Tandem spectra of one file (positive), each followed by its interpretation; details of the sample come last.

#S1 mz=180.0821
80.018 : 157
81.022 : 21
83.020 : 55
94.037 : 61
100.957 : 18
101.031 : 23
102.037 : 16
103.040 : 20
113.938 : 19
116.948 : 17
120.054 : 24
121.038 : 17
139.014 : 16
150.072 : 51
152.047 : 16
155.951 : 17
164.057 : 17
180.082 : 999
No formula scored well. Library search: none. RT = 131 s

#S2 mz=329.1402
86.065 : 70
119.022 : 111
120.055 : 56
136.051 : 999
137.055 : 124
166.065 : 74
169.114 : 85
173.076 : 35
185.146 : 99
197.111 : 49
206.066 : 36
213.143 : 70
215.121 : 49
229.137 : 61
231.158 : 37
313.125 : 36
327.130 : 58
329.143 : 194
Fragments with one fitting formula: 120.055 C6H6N3+. Formula candidates: C12H21N6O3S+ (score 0.09, explains 64%). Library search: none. RT = 133 s

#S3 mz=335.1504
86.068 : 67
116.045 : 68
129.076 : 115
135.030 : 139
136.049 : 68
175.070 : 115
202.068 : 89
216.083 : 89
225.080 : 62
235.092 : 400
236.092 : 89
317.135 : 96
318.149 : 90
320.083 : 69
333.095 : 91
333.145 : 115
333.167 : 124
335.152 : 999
No formula scored well. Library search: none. RT = 135 s

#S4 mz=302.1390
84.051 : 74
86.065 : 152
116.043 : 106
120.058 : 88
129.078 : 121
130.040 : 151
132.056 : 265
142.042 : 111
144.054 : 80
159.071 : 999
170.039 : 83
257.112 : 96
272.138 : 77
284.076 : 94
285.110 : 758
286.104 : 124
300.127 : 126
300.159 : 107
Precursor loses NH3 to 285.110. Fragments with one fitting formula: 130.040 C7H4N3+. No formula scored well. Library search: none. RT = 140 s

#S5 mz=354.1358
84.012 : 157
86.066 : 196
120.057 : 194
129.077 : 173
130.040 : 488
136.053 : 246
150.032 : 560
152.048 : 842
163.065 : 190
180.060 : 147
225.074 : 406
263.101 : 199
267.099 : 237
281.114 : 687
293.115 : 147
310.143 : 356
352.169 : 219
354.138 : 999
No formula scored well. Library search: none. RT = 141 s

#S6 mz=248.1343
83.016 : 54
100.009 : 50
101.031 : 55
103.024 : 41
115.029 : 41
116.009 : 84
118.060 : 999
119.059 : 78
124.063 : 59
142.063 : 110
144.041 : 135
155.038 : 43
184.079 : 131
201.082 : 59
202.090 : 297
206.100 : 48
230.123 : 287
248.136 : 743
Precursor loses H2O to 230.123, C2H6O to 202.090. No formula scored well. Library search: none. RT = 142 s

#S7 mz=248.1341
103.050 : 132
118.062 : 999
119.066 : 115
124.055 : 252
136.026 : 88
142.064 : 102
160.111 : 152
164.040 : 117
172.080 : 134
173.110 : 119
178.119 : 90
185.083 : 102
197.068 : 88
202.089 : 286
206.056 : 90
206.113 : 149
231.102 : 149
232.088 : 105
Fragments with one fitting formula: 103.050 C3H7N2O2+. No formula scored well. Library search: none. RT = 143 s

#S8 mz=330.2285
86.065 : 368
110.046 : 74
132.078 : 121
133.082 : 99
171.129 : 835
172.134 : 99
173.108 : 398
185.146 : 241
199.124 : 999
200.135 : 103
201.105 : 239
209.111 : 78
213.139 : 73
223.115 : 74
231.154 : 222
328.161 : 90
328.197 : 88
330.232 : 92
Tentative composition C17H32NO5+. Much of the strong signal is not assigned to this ion. RT = 143 s

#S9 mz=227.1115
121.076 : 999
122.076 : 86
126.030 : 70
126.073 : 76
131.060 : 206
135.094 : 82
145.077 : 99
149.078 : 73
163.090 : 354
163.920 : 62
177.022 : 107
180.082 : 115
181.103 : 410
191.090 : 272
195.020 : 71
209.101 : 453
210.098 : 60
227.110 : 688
Precursor loses 2 H2O to 191.090. No formula scored well. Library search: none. RT = 147 s

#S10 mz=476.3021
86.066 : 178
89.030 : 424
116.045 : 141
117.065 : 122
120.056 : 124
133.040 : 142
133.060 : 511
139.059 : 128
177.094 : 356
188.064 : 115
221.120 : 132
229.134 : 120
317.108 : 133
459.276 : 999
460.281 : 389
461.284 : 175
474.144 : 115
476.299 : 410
Tentative composition C27H42NO6+. A better scan would help confirm this. RT = 153 s

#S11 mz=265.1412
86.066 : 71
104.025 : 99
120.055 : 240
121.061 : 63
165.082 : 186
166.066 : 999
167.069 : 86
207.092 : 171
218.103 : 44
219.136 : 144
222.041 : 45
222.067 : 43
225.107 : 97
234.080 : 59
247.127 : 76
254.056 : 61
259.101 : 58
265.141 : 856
Fragments with one fitting formula: 120.055 C6H6N3+. No formula scored well. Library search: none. RT = 156 s

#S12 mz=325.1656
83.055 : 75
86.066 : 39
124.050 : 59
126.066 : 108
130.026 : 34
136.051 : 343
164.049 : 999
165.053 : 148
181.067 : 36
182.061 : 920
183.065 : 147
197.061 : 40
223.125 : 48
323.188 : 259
Fragments with one fitting formula: 126.066 C5H8N3O+, 124.050 C5H6N3O+. No formula scored well. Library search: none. RT = 156 s

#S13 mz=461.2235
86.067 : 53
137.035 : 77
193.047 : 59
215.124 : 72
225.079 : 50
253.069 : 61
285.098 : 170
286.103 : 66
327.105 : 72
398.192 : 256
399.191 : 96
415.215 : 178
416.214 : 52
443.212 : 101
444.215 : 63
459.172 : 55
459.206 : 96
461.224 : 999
Precursor loses H2O to 443.212, CH2O2 to 415.215. No formula scored well. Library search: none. RT = 157 s

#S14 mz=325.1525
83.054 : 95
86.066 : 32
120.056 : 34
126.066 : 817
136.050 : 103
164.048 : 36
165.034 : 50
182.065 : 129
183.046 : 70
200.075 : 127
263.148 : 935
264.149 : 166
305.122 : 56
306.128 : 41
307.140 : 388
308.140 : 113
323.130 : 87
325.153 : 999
Precursor loses H2O to 307.140. Formula candidates: C14H21N4O5+ (score 0.32, explains 59%). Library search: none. RT = 161 s

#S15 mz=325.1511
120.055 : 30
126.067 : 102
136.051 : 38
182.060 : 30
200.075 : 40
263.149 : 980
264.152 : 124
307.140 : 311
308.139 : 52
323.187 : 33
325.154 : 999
Precursor loses H2O to 307.140. Formula candidates: C13H25O9+ (score 0.88, explains 49%). If right, neutral C13H24O9, [M+H]+. Under C13H25O9+: fragments: 307.140 C13H23O8+, 263.149 C12H23O6+. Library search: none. RT = 162 s

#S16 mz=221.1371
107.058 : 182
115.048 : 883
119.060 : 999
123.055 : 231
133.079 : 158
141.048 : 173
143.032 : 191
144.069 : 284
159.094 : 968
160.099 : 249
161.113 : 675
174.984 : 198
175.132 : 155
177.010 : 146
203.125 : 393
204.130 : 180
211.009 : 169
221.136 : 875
Precursor loses H2O to 203.125. Fragments with one fitting formula: 119.060 C7H7N2+. No formula scored well. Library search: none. RT = 162 s

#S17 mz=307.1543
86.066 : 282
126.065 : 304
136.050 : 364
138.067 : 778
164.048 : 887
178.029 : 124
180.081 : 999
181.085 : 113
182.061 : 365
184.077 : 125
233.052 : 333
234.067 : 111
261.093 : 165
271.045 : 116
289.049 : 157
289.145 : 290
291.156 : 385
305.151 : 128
Fragments with one fitting formula: 126.065 C5H8N3O+. No formula scored well. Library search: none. RT = 170 s

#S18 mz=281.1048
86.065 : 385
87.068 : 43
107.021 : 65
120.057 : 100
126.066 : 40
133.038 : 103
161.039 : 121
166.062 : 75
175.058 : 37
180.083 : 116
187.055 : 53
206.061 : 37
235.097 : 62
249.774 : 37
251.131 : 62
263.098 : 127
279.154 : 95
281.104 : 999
Precursor loses CH2O2 to 235.097. Fragments with one fitting formula: 126.066 C5H8N3O+. No formula scored well. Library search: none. RT = 178 s

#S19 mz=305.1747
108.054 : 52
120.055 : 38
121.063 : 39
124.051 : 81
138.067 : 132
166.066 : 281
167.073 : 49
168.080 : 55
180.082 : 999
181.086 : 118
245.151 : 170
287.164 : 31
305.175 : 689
Tentative composition C18H25O4+. This spectrum alone may not be enough to confirm it. Much of the strong signal is not assigned to this ion. RT = 185 s

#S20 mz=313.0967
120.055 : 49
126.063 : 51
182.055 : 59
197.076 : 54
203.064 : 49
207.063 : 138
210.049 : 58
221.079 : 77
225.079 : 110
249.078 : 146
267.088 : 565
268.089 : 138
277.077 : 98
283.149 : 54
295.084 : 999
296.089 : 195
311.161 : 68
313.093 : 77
Precursor loses H2O to 295.084, CH2O2 + H2O to 249.078. No formula scored well. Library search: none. RT = 185 s

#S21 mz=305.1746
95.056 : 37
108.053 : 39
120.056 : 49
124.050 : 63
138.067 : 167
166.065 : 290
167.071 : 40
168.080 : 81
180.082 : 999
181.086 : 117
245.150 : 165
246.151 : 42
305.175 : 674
Tentative composition C18H25O4+. This spectrum alone may not be enough to confirm it. Much of the strong signal is not assigned to this ion. RT = 186 s

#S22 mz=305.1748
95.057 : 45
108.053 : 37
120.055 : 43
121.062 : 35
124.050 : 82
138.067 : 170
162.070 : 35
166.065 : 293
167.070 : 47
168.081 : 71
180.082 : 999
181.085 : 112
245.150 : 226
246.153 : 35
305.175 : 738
Tentative composition C18H25O4+. This spectrum alone may not be enough to confirm it. Much of the strong signal is not assigned to this ion. RT = 186 s

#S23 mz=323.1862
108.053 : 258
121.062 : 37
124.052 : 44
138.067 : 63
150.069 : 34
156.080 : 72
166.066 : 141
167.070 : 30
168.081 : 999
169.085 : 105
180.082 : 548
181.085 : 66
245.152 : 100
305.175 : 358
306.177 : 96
Tentative composition C18H27O5+. This ion alone may not settle the call. Much of the strong signal is not assigned to this ion. RT = 187 s

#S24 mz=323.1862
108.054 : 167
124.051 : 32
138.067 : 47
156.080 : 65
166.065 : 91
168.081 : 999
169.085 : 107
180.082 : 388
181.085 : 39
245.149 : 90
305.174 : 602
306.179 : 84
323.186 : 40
Tentative composition C18H27O5+. This ion alone may not settle the call. Much of the strong signal is not assigned to this ion. RT = 187 s

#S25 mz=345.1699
81.040 : 26
121.065 : 30 C8H9O+
170.074 : 25
180.080 : 64
183.099 : 26 C8H16NaO3+
190.065 : 114
191.063 : 32
191.084 : 28
213.076 : 26 C10H13O5+
216.087 : 38
231.050 : 28
269.066 : 29
325.089 : 31
327.090 : 32
327.158 : 480 C18H24NaO4+ loss of H2O
328.159 : 95
343.159 : 34
345.169 : 999 C18H26NaO5+ precursor
Tentative composition C18H26NaO5+. A better scan would help confirm this. Confidence 0.84. RT = 187 s.
Ranked candidates for C18H26O5 [M+Na]+: 25% Zeranol, CC1CCCC(O)CCCCCc2cc(O)cc(O)c2C(=O)O1; 75% something else

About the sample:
Source: Homo sapiens
Mass spectrometer: maXis
Material: feces on swab
Treatment: storage in 95% ethanol
Study: 20200205 FecalKit LCMS Evaluation
